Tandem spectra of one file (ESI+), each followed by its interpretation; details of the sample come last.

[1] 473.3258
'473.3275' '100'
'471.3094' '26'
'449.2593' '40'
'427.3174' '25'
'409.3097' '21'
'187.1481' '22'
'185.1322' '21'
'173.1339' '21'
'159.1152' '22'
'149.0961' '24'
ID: Best ion formula, uncertain: C29H45O5+. Observed at 333 s.

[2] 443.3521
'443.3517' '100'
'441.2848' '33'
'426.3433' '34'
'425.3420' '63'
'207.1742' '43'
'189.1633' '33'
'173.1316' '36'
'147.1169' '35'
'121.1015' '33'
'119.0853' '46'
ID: Composition C29H47O3+; not identified further. Observed at 323 s.

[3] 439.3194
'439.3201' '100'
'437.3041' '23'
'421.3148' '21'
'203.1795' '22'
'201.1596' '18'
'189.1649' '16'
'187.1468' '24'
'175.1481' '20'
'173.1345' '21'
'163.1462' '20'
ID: Composition C29H43O3+; not identified further. Observed at 327 s.

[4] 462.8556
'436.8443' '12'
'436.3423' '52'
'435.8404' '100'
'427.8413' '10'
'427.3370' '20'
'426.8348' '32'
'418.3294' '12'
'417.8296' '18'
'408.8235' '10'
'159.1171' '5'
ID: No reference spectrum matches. No formula scored well. Mass differences fit 2 H2O to 426.8348. Small ions: 159.1171 C12H15+. Observed at 329 s.

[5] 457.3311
'457.3313' '100' "C29H45O4+ precursor"
'440.3239' '11'
'439.3184' '45'
'421.3079' '16'
'233.1541' '11' "C15H21O2+"
'227.1795' '8' "C17H23+"
'201.1638' '8' "C15H21+"
'187.1474' '14' "C14H19+"
'175.1488' '10' "C13H19+"
'145.1020' '9' "C11H13+"
ID: Likely formula C29H44O4 ([M+H]+, ion C29H45O4+). Observed at 322 s.
Possible structures for C29H44O4 [M+H]+ (probability): 30-Norhederagenin, C=C1CCC2(C(=O)O)CCC3(C)C(=CCC4C5(C)CCC(O)C(C)(CO)C5CCC43C)C2C1 (21%); none of these (79%)

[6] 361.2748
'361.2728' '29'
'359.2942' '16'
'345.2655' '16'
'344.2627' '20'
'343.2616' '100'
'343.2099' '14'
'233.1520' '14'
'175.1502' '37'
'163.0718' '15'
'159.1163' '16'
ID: Best ion formula, uncertain: C23H37O3+. A better scan would help confirm this. Observed at 324 s.

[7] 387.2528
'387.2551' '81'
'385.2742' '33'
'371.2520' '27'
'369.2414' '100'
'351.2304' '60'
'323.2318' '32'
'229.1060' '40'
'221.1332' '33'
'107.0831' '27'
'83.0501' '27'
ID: Composition C24H35O4+; not identified further. Observed at 327 s.

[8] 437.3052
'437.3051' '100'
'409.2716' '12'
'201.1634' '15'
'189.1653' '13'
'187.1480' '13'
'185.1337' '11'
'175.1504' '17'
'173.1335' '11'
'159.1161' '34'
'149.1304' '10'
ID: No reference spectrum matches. No formula scored well. Observed at 315 s.

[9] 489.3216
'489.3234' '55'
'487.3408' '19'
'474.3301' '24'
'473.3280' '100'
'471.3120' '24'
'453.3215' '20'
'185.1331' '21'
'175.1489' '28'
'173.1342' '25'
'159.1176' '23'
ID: Best ion formula, uncertain: C29H45O6+. Observed at 316 s.

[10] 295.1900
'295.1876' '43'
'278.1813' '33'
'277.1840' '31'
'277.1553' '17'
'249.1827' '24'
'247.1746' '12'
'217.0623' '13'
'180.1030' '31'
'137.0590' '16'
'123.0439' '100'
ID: Likely formula C17H26O4 ([M+H]+, ion C17H27O4+). Observed at 328 s.

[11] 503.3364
'503.3315' '17' "C30H47O6+ precursor"
'486.3278' '23'
'485.3260' '100' "C30H45O5+ (loss of H2O)"
'467.3154' '19' "C30H43O4+ (loss of 2 H2O)"
'439.3196' '42' "C29H43O3+ (loss of CH2O2 + H2O)"
'421.3080' '11'
'235.1706' '21'
'187.1472' '12' "C14H19+"
'135.1178' '11' "C10H15+"
'119.0865' '13' "C9H11+"
ID: Likely formula C30H46O6 ([M+H]+, ion C30H47O6+). Observed at 316 s.

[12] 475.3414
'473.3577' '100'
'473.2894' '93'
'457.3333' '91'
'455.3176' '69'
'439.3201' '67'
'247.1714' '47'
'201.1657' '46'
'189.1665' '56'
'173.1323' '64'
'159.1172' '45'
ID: Best ion formula, uncertain: C29H47O5+. Observed at 329 s.

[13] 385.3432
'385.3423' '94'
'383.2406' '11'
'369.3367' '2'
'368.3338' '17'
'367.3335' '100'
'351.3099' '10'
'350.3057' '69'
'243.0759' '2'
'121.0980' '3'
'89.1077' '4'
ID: Best ion formula, uncertain: C22H45N2O3+. Observed at 317 s.

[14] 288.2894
'288.2902' '100' "C17H38NO2+ precursor"
'257.1577' '1'
'254.2246' '1'
'211.1010' '1'
'167.0977' '1'
'143.0788' '1'
'119.0879' '2'
'106.0871' '14' "C4H12NO2+ (loss of C13H26)"
'88.0758' '1' "C4H10NO+"
'85.1003' '1' "C6H13+"
ID: Best ion formula, uncertain: C17H38NO2+. Observed at 322 s.
Possible structures for C17H34O2 [M+NH4]+ (probability): Methyl hexadecanoate, CCCCCCCCCCCCCCCC(=O)OC (26%); FA 17:0, CCCCCCCCCCCCCCCCC(=O)O (16%); none of these (58%)

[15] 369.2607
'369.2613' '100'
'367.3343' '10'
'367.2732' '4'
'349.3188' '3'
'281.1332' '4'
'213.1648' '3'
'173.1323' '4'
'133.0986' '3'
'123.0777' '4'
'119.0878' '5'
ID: Composition C19H38NaO5+; not identified further. Another ion of the same compound would help confirm this. Observed at 328 s.

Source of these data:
Source: Mus musculus
Acquired on: maXis
Sample metadata: treatment: saline control; material: cecum
Project: CalTech murine model autism study
Repository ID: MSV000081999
